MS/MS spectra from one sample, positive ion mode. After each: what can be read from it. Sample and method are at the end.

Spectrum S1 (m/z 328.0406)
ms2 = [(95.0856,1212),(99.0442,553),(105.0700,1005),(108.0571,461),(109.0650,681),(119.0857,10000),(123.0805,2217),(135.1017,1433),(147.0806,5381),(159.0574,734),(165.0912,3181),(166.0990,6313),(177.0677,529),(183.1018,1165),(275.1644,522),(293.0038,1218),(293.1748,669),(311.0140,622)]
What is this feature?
Mass differences fit H2O + NH3 to 293.0038. Low-mass fragments fit 123.0805 C8H11O+, 119.0857 C9H11+, 109.0650 C7H9O+, 105.0700 C8H9+, 99.0442 C5H7O2+, 95.0856 C7H11+. Formula candidates: C14H15ClNO4S+ (score 0.37, explains 94%). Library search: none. tR 418 s.

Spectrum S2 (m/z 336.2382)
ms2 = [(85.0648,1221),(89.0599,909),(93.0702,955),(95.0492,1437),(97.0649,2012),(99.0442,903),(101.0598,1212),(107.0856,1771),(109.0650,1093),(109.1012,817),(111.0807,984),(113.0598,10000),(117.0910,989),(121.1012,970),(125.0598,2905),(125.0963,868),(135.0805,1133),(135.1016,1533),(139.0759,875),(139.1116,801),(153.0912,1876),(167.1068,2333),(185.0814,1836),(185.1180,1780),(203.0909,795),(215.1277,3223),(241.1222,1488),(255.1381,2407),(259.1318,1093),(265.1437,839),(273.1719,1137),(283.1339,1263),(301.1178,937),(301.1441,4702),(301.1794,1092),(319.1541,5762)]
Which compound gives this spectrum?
C16H34NO6+; most likely C16H30O6 as [M+NH4]+. No structure assigned. tR 427 s.
Peak assignments: 85.0648: C5H9O+ | 89.0599: C4H9O2+ | 93.0702: C7H9+ | 95.0492: C6H7O+ | 97.0649: C6H9O+ | 99.0442: C5H7O2+ | 101.0598: C5H9O2+ | 107.0856: C8H11+ | 109.0650: C7H9O+ | 109.1012: C8H13+ | 111.0807: C7H11O+ | 113.0598: C6H9O2+ | 117.0910: C6H13O2+ | 121.1012: C9H13+ | 125.0598: C7H9O2+ | 125.0963: C8H13O+ | 135.0805: C9H11O+ | 135.1016: C6H15O3+ | 139.0759: C8H11O2+ (C8H23NO4 lost) | 139.1116: C9H15O+ (C7H19NO5 lost) | 153.0912: C9H13O2+ (C7H21NO4 lost) | 167.1068: C10H15O2+ (C6H19NO4 lost)

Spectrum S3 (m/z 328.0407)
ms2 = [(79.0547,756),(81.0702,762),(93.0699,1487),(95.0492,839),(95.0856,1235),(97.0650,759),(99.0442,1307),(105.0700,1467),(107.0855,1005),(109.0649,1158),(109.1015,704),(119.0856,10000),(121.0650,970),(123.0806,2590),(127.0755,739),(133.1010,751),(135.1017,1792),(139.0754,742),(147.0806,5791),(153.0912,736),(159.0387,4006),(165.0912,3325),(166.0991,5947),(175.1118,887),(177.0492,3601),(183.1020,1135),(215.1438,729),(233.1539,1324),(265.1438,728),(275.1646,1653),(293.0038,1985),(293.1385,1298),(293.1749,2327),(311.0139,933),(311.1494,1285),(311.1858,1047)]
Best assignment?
Mass differences fit H2O + NH3 to 293.0038. Low-mass fragments fit 127.0755 C7H11O2+, 123.0806 C8H11O+, 121.0650 C8H9O+, 119.0856 C9H11+, 109.1015 C8H13+, 109.0649 C7H9O+, 107.0855 C8H11+, 105.0700 C8H9+, 99.0442 C5H7O2+, 97.0650 C6H9O+, 95.0856 C7H11+, 95.0492 C6H7O+, 93.0699 C7H9+, 81.0702 C6H9+, 79.0547 C6H7+. No formula scored well. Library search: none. tR 424 s.

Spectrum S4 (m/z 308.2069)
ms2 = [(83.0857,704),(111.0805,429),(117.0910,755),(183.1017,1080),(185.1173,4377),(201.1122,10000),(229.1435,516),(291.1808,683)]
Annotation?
C14H30NO6+; most likely C14H26O6 as [M+NH4]+. No structure assigned. Some main peaks are unassigned, so the spectrum may be mixed. tR 420 s.

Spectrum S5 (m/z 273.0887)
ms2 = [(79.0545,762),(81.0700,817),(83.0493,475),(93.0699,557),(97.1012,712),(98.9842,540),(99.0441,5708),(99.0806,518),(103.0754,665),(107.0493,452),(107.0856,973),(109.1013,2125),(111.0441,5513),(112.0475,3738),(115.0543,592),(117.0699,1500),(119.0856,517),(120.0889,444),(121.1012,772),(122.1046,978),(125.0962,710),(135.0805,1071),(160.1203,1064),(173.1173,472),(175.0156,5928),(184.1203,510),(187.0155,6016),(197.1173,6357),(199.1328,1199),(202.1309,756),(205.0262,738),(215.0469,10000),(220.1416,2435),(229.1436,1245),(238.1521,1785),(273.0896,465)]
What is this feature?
Ion formula probably C12H18O5P+. This scan alone may not settle the call. tR 425 s.
Peak assignments: 79.0545: C6H7+ (C6H11O5P lost) | 81.0700: C6H9+ (C6H9O5P lost) | 83.0493: C5H7O+ (C7H11O4P lost) | 93.0699: C7H9+ (C5H9O5P lost) | 97.1012: C7H13+ (C5H5O5P lost) | 98.9842: H4O4P+ (C12H14O lost) | 99.0441: C5H7O2+ (C7H11O3P lost) | 99.0806: C6H11O+ (C6H7O4P lost) | 103.0754: C5H11O2+ (C7H7O3P lost) | 107.0493: C7H7O+ (C5H11O4P lost) | 107.0856: C8H11+ (C4H7O5P lost) | 109.1013: C8H13+ (C4H5O5P lost) | 111.0441: C6H7O2+ (C6H11O3P lost) | 115.0543: C9H7+ (C3H11O5P lost) | 117.0699: C9H9+ (C3H9O5P lost) | 119.0856: C9H11+ (C3H7O5P lost) | 121.1012: C9H13+ (C3H5O5P lost) | 125.0962: C8H13O+ (C4H5O4P lost) | 135.0805: C9H11O+ (C3H7O4P lost) | 175.0156: C6H8O4P+ (C6H10O lost) | 187.0155: C7H8O4P+ (C5H10O lost) | 205.0262: C7H10O5P+ (C5H8 lost) | 215.0469: C9H12O4P+ (C3H6O lost) | 273.0896: C12H18O5P+ precursor

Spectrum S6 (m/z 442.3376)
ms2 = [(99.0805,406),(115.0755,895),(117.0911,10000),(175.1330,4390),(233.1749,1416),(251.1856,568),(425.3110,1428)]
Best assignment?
[M+NH4]+ of C21H44O8, probably PPG (7), CC(O)COC(C)COC(C)COC(C)COC(C)COC(C)COC(C)CO. tR 428 s.
Peak assignments: 99.0805: C6H11O+ | 115.0755: C6H11O2+ | 117.0911: C6H13O2+ | 175.1330: C9H19O3+ | 233.1749: C12H25O4+ | 251.1856: C12H27O5+ (C9H21NO3 lost) | 425.3110: C21H45O8+ (NH3 lost)
Chance of each structure for C21H44O8 [M+NH4]+: PPG (7), CC(O)COC(C)COC(C)COC(C)COC(C)COC(C)COC(C)CO: 0.76 | CC(O)COCC(C)OCC(C)OCC(C)OCC(C)OCC(C)OCC(C)O: 0.04 | not listed: 0.20

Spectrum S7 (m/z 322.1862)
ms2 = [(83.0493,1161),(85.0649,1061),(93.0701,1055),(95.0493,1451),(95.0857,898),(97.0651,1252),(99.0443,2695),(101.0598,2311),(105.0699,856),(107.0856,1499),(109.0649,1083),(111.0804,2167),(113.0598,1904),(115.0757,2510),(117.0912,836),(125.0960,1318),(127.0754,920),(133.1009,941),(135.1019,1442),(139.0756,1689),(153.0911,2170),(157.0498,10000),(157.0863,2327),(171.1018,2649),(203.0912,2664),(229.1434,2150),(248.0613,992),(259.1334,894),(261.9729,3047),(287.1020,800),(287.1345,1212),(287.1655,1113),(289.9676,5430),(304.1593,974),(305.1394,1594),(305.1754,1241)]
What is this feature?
C14H28NO7+; most likely C14H24O7 as [M+NH4]+. No structure assigned. This scan alone may not settle the call. tR 421 s.
Peak assignments: 83.0493: C5H7O+ | 85.0649: C5H9O+ | 93.0701: C7H9+ | 95.0493: C6H7O+ | 95.0857: C7H11+ | 97.0651: C6H9O+ | 99.0443: C5H7O2+ | 101.0598: C5H9O2+ | 105.0699: C8H9+ | 107.0856: C8H11+ | 109.0649: C7H9O+ | 111.0804: C7H11O+ | 113.0598: C6H9O2+ | 115.0757: C6H11O2+ | 117.0912: C6H13O2+ | 125.0960: C8H13O+ (C6H15NO6 lost) | 127.0754: C7H11O2+ (C7H17NO5 lost) | 133.1009: C10H13+ (C4H15NO7 lost) | 135.1019: C6H15O3+ (C8H13NO4 lost) | 139.0756: C8H11O2+ (C6H17NO5 lost) | 153.0911: C9H13O2+ (C5H15NO5 lost) | 157.0498: C7H9O4+ (C7H19NO3 lost) | 157.0863: C8H13O3+ (C6H15NO4 lost) | 171.1018: C9H15O3+ (C5H13NO4 lost) | 203.0912: C9H15O5+ (C5H13NO2 lost) | 229.1434: C12H21O4+ (C2H7NO3 lost)

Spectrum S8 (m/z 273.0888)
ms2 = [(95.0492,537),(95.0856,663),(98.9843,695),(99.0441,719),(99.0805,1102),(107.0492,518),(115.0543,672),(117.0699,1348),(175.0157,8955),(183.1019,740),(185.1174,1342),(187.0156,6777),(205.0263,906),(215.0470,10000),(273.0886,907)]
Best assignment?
Ion formula probably C12H18O5P+. tR 419 s.
Peak assignments: 95.0492: C6H7O+ (C6H11O4P lost) | 95.0856: C7H11+ (C5H7O5P lost) | 98.9843: H4O4P+ (C12H14O lost) | 99.0441: C5H7O2+ (C7H11O3P lost) | 99.0805: C6H11O+ (C6H7O4P lost) | 107.0492: C7H7O+ (C5H11O4P lost) | 115.0543: C9H7+ (C3H11O5P lost) | 117.0699: C9H9+ (C3H9O5P lost) | 175.0157: C6H8O4P+ (C6H10O lost) | 187.0156: C7H8O4P+ (C5H10O lost) | 205.0263: C7H10O5P+ (C5H8 lost) | 215.0470: C9H12O4P+ (C3H6O lost) | 273.0886: C12H18O5P+ precursor

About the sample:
Source given for the study: environmental samples
MS platform: Q Exactive
Study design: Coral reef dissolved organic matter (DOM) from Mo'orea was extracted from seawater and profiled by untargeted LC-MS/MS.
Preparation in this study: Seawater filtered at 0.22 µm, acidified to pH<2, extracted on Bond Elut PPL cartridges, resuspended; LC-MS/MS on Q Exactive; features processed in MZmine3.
Method: Q Exactive LC-MS/MS, PPL extract
Material: seawater DOM (PPL extract)
Setting: coral reef, Mo'orea
Dataset: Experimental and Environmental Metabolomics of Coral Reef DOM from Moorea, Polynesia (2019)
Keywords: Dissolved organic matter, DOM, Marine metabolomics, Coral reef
